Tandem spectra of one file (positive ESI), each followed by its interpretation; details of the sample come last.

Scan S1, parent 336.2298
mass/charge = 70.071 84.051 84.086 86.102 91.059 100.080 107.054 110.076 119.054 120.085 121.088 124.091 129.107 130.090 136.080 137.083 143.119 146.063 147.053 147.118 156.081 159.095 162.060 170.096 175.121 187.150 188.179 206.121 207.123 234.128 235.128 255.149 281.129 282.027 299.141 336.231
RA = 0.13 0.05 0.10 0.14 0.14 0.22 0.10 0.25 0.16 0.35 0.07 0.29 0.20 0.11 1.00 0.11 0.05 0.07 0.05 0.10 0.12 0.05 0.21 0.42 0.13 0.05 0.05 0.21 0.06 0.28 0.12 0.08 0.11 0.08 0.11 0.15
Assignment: Tentative composition C18H30N3O3+. This scan alone may not settle the call. Some main peaks are unassigned, so the spectrum may be mixed. RT = 169 s

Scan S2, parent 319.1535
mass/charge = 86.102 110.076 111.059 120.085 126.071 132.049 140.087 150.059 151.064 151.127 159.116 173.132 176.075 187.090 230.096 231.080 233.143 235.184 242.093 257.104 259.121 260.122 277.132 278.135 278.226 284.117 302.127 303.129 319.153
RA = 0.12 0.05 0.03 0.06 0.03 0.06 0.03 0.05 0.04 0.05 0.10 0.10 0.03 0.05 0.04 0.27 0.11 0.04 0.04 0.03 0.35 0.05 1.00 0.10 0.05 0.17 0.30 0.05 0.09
ion = - - - - - - - - - - - - - - - [C12H11N2O3+ (loss of C2H8N4)] [C12H17N4O+ (loss of C2H2N2O2)] - - - [C13H15N4O2+ (loss of CH4N2O)] - [C13H17N4O3+ (loss of CH2N2)] - - [C14H14N5O2+ (loss of H2O + NH3)] [C14H16N5O3+ (loss of NH3)] - [precursor]
Assignment: Tentative composition C14H19N6O3+. This scan alone may not settle the call. RT = 171 s

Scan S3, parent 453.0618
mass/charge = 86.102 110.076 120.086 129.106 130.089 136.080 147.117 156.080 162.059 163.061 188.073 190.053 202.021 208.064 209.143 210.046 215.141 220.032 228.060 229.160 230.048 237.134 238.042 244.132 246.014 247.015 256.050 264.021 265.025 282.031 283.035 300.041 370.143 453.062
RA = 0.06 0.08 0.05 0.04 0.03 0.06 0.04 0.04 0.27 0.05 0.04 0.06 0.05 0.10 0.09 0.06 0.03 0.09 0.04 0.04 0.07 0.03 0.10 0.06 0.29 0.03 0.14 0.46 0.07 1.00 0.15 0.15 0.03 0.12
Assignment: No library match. Candidate ion formulas, none certain: C18H17N2O10S+ 0.28. RT = 160 s

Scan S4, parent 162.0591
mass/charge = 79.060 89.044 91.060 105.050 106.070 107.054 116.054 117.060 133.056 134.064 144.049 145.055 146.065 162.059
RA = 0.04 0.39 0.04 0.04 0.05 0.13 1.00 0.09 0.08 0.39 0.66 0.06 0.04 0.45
ion = - - - - [C4H12NS+ (loss of C2O2)] [C4H11OS+ (loss of C2HNO)] [C5H10NS+ (loss of CH2O2)] - - [C5H12NOS+ (loss of CO)] [C6H10NOS+ (loss of H2O)] - - [precursor]
Assignment: Ion C6H12NO2S+, likely [M+H]+ of C6H11NO2S; structure open. This scan alone may not settle the call. RT = 158 s

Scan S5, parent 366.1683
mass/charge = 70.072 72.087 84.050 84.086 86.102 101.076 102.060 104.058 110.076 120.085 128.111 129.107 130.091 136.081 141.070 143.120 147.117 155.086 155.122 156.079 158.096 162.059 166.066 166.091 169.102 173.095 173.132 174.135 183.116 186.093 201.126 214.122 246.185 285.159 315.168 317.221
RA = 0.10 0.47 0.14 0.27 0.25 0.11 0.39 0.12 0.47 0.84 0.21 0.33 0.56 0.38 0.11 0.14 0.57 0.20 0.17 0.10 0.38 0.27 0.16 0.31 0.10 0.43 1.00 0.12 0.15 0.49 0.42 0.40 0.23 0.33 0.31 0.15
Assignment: Tentative composition C17H24N3O6+. This scan alone may not settle the call. RT = 166 s

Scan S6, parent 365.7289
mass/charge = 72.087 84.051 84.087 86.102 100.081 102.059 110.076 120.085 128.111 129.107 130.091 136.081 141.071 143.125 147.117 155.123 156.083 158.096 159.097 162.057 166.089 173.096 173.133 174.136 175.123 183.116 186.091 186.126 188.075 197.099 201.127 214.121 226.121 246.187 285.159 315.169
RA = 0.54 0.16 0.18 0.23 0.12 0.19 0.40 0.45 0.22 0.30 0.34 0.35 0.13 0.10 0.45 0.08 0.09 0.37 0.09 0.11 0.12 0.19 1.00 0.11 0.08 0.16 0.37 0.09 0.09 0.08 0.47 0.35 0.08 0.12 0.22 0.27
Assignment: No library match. Formula: undetermined. RT = 168 s

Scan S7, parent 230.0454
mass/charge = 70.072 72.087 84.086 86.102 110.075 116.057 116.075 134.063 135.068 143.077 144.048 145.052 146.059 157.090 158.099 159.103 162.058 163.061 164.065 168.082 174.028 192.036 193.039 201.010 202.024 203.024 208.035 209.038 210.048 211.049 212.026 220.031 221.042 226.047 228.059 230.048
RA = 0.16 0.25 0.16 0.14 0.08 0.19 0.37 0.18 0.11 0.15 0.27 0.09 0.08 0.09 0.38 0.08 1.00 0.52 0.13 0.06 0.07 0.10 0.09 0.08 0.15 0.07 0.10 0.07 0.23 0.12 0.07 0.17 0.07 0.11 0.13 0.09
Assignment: Tentative composition C7H13NNaO4S+. This ion alone may not settle the call. Some main peaks are unassigned, so the spectrum may be mixed. RT = 159 s

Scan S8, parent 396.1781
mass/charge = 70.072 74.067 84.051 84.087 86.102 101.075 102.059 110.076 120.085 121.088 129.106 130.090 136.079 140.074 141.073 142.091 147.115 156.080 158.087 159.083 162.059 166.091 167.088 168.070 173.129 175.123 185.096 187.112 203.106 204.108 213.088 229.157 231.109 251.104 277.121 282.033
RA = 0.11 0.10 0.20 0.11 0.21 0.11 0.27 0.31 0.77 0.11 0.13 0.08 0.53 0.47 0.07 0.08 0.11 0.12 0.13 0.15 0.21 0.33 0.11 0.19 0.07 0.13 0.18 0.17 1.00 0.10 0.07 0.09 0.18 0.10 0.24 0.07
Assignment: Ion C18H26N3O7+, likely [M+H]+ of C18H25N3O7; structure open. RT = 167 s

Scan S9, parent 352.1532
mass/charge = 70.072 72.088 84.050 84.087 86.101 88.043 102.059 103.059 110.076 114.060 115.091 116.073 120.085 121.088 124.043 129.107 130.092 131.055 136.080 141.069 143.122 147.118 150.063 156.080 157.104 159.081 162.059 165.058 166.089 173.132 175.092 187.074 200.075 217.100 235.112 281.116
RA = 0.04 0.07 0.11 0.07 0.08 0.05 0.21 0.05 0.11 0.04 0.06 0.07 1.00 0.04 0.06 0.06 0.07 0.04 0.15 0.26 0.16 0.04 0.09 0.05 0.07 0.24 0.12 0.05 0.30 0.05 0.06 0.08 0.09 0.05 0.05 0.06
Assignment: Ion C16H22N3O6+, likely [M+H]+ of C16H21N3O6; structure open. RT = 155 s

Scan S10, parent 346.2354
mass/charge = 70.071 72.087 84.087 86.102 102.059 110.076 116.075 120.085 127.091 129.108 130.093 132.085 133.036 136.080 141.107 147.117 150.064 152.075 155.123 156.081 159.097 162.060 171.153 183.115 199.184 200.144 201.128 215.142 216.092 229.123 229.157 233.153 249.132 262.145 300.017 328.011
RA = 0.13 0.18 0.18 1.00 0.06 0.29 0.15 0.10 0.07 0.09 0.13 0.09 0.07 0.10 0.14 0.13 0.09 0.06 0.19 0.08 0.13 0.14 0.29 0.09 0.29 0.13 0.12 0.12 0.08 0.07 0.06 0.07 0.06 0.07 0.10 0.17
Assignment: Tentative composition C16H32N3O5+. This scan alone may not settle the call. Some main peaks are unassigned, so the spectrum may be mixed. RT = 168 s

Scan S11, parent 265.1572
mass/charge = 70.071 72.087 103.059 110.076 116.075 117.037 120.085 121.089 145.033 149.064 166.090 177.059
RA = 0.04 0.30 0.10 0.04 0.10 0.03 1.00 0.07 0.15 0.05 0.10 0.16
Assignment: Ion C14H21N2O3+, likely [M+H]+ of C14H20N2O3; structure open. Some main peaks are unassigned, so the spectrum may be mixed. RT = 171 s

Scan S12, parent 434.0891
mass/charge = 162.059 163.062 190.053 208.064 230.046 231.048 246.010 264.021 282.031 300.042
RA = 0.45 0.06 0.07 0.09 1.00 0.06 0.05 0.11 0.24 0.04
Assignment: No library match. Candidate ion formulas, none certain: C15H20N3O10S+ 0.33. RT = 160 s

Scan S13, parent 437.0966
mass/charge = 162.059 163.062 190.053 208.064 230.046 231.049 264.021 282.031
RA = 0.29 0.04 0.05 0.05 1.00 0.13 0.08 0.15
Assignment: Tentative composition C20H18N2NaO8+. RT = 161 s

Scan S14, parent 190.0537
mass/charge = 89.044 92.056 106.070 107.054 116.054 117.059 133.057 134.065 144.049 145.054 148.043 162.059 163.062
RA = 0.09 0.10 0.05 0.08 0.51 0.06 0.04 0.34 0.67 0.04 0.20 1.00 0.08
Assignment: Reads as metal adduct ion. RT = 158 s

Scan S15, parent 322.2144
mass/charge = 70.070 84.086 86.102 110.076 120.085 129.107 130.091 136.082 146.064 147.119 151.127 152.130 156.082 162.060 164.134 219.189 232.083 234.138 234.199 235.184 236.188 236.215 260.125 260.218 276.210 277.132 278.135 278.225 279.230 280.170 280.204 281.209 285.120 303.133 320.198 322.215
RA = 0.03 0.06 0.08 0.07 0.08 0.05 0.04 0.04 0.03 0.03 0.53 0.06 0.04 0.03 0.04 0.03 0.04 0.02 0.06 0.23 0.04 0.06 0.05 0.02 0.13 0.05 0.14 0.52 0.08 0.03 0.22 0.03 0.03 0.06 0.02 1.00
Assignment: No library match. Formula: undetermined. Precursor loses C2H2O to 280.204, CO2 to 278.225, CH2O2 to 276.210, C3H2O3 to 236.215. RT = 170 s

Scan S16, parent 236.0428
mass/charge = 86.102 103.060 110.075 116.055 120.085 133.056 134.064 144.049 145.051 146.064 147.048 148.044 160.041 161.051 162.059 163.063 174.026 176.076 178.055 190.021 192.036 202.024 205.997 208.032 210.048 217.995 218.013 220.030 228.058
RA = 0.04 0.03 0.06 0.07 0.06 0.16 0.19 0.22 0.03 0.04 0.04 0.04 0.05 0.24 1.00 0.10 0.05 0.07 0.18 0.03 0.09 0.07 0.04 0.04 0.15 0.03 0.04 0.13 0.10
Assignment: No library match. Candidate ion formulas, none certain: C8H14NO3S2+ 0.30. RT = 159 s

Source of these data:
Source: Mus musculus
Instrument: impact
Study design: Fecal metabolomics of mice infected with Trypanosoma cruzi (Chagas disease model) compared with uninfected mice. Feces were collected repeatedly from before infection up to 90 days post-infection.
Run details: treatment: uninfected control; infection phase: post; health: healthy; latitude and longitude as deposited: 32.84 N, 117.26 W; time: day 64 post-infection; method: LC-MS C18 positive ESI, maXis Impact; material: feces; extract: 50% methanol
